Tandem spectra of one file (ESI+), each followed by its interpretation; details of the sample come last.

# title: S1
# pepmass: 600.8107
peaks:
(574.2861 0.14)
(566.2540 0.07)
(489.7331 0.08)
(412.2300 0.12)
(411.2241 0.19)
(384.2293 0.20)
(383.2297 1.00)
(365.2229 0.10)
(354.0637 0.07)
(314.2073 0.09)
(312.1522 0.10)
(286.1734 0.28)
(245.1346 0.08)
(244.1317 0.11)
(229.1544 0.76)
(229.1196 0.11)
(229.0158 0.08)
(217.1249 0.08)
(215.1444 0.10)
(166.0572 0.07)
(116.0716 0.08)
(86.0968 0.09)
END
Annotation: Small ions: 116.0716 C5H10NO2+, 86.0968 C5H12N+. It comes off at 4.0 min.

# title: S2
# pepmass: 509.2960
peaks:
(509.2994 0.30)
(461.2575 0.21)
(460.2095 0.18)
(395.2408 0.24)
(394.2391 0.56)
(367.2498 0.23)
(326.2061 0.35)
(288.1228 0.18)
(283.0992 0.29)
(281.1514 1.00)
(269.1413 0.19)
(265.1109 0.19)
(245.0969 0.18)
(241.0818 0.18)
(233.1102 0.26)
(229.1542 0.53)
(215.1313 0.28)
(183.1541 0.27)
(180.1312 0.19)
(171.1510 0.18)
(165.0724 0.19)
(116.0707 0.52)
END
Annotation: Small ions: 171.1510 C9H19N2O+, 116.0707 C5H10NO2+. It comes off at 4.1 min.

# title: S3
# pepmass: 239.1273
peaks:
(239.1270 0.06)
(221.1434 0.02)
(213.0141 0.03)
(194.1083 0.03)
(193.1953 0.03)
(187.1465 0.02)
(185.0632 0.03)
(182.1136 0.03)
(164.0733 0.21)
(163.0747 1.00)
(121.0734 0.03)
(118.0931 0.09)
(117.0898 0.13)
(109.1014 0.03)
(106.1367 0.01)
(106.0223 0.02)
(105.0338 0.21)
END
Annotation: Likely formula C13H18O4 ([M+H]+, ion C13H19O4+). Class: Benzene and substituted derivatives. This scan alone may not settle the call. It comes off at 4.1 min.
Structure candidates for C13H18O4 [M+H]+, most likely first: 1-(2-hydroxypropoxy)propan-2-yl benzoate, CC(O)COCC(C)OC(=O)c1ccccc1 (17%); 1-(1-hydroxypropan-2-yloxy)propan-2-yl benzoate, CC(CO)OCC(C)OC(=O)c1ccccc1 (8%); 2-(2-hydroxypropoxy)propyl benzoate, CC(O)COC(C)COC(=O)c1ccccc1 (8%); 3-(3-hydroxypropoxy)propyl benzoate, O=C(OCCCOCCCO)c1ccccc1 (5%); 2-(1-hydroxypropan-2-yloxy)propyl benzoate, CC(CO)OC(C)COC(=O)c1ccccc1 (4%); none of these (58%)
Annotated peaks: 239.1270 = C13H19O4+ precursor; 163.0747 = C10H11O2+ loss of C3H8O2; 117.0898 = C6H13O2+ loss of C7H6O2; 105.0338 = C7H5O+ loss of C6H14O3

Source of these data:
Organism: Staphylococcus epidermidis
MS platform: maXis
Preparation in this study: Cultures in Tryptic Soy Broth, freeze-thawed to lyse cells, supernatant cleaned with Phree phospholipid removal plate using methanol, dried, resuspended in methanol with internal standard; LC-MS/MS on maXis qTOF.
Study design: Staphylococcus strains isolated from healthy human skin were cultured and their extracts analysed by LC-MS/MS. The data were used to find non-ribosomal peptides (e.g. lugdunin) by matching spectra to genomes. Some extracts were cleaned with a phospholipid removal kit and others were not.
Sample metadata: material: bacterial culture supernatant extract; extract: methanol; setting: healthy human skin isolate; medium: Tryptic Soy Broth
Study: Staphylococcus healthy skin isolates
Repository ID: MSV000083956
